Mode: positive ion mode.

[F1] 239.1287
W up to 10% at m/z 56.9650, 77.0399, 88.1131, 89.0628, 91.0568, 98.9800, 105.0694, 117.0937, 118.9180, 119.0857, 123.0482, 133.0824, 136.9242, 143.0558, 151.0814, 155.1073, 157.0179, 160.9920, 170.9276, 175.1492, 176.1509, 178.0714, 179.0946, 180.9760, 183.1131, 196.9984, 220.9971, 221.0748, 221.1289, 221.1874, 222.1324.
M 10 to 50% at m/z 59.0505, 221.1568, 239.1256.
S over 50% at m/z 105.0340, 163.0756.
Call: Best ion formula, uncertain: C13H19O4+. Estimated probability 0.52. tR 18.0 min.
Candidates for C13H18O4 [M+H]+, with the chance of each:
- 1-(2-hydroxypropoxy)propan-2-yl benzoate, CC(O)COCC(C)OC(=O)c1ccccc1, p=0.15
- 1-(1-hydroxypropan-2-yloxy)propan-2-yl benzoate, CC(CO)OCC(C)OC(=O)c1ccccc1, p=0.06
- not listed, p=0.79
Fragment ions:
- 239.1256 = precursor
- 163.0756 = C10H11O2+
- 119.0857 = C9H11+
- 105.0340 = C7H5O+

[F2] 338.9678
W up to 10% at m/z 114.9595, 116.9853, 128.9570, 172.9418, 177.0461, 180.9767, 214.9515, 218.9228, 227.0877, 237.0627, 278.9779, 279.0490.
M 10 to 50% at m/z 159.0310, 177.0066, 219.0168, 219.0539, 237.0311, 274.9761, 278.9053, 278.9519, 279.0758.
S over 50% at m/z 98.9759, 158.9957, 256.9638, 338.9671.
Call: Likely inorganic or metal-containing ion. Estimated probability 0.80. tR 17.8 min.

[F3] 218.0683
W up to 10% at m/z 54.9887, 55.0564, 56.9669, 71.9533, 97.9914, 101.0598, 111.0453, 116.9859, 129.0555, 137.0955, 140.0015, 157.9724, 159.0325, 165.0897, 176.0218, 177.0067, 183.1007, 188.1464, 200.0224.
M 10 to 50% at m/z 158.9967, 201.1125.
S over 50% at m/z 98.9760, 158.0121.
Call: Reads as calcium adduct ion (CaC7H16NO4+). Estimated probability 0.62. tR 16.4 min.

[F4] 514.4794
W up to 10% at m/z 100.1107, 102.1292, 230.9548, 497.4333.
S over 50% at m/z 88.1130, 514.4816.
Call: Fragments with one fitting formula: 88.1130 C5H14N+. Tentative formulas, best first: C31H64NO4+ 0.43. tR 16.7 min.

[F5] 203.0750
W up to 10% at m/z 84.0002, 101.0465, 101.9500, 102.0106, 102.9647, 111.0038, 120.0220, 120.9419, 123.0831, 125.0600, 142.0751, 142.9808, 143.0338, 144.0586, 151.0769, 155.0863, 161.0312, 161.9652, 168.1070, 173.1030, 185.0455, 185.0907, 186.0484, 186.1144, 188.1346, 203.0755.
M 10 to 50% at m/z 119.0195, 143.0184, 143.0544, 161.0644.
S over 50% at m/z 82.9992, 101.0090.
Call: Mass differences fit C2H2O to 161.0644, C2H4O2 to 143.0544. tR 18.4 min.

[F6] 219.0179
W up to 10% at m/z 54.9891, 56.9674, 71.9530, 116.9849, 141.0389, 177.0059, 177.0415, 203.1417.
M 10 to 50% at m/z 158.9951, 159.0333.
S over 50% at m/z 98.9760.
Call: Likely metal adduct ion. Estimated probability 0.66. tR 18.2 min.

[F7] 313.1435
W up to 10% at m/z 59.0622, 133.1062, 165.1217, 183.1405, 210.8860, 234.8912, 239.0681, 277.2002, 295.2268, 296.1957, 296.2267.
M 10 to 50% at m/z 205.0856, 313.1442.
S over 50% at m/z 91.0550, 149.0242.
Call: [M+H]+ of C19H20O4; probably Benzyl butyl phthalate, CCCCOC(=O)c1ccccc1C(=O)OCc1ccccc1 or a near isomer. A better scan would help confirm this. Estimated probability 0.80. tR 18.0 min.
Candidates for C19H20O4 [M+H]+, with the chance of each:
- Benzyl butyl phthalate, CCCCOC(=O)c1ccccc1C(=O)OCc1ccccc1, p=0.80
- not listed, p=0.20
Fragment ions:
- 313.1442 = precursor
- 205.0856 = C12H13O3+
- 149.0242 = C8H5O3+
- 91.0550 = C7H7+

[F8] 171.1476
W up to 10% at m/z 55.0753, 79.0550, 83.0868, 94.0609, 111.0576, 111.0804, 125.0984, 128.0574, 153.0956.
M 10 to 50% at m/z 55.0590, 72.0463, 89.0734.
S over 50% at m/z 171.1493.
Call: Best ion formula, uncertain: C9H19N2O+. A better scan would help confirm this. tR 18.2 min.

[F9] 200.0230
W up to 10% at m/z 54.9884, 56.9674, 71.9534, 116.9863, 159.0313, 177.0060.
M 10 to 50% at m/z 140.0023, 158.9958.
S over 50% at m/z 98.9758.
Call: Reads as calcium adduct ion (CaC6H10NO4+). Estimated probability 0.80. tR 18.4 min.

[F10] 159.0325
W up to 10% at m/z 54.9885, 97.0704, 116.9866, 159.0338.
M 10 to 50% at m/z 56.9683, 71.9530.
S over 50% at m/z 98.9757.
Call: Likely inorganic or metal-containing ion. Estimated probability 0.80. tR 18.3 min.

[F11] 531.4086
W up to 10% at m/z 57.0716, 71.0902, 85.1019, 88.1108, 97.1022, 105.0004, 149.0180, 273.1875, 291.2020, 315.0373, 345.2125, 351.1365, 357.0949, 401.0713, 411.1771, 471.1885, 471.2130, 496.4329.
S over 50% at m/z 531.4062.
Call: Composition C30H59O5S+; not identified further. tR 16.6 min.

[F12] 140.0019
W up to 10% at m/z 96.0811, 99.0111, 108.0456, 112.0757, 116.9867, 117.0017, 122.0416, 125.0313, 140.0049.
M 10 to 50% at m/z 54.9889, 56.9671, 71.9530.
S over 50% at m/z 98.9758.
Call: Likely inorganic or metal-containing ion. Estimated probability 0.80. tR 18.4 min.

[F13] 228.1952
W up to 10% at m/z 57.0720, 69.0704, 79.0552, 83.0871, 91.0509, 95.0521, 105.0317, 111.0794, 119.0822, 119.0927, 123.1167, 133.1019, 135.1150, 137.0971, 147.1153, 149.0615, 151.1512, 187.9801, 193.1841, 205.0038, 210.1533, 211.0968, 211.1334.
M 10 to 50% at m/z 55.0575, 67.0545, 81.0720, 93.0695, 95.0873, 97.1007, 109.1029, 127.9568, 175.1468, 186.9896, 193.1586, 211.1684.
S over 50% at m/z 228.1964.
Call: Composition C13H26NO2+; not identified further. A better scan would help confirm this. tR 18.1 min.

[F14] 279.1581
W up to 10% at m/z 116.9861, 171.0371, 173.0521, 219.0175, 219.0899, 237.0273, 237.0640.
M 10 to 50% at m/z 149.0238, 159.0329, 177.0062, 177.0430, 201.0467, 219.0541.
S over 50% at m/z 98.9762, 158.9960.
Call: Reads as calcium adduct ion (CaC10H27N2O4+). Estimated probability 0.73. tR 18.5 min.

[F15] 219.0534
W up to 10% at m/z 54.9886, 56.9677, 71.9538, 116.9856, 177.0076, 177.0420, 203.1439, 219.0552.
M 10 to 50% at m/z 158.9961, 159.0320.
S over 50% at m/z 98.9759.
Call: Likely metal adduct ion. Estimated probability 0.60. tR 18.3 min.

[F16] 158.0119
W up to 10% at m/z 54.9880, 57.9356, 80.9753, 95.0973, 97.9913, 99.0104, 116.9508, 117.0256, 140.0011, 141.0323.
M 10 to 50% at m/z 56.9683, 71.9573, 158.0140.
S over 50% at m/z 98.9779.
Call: Likely inorganic or metal-containing ion. Estimated probability 0.80. tR 18.5 min.

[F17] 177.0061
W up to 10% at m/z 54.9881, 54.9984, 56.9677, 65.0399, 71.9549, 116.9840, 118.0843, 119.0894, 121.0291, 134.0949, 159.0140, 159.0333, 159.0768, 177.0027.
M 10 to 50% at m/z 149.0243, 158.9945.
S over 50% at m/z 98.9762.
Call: Likely metal adduct ion. Estimated probability 0.59. tR 18.3 min.

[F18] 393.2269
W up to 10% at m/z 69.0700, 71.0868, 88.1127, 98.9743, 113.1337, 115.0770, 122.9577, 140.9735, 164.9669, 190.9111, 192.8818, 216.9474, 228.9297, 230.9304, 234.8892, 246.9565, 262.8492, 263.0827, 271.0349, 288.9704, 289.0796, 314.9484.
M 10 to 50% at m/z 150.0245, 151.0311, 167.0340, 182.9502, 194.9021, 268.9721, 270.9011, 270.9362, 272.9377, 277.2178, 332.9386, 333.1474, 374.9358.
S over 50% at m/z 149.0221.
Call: Best ion formula, uncertain: C22H33O6+. tR 18.4 min.

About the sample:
Organism or sample type: Rattus norvegicus
Genotype: low capacity runner
Method: reversed phase LC-QTOF
Material: plasma
Treatment: caloric restriction 40%
Time: 52 weeks of diet
Feeding state: Fed
Data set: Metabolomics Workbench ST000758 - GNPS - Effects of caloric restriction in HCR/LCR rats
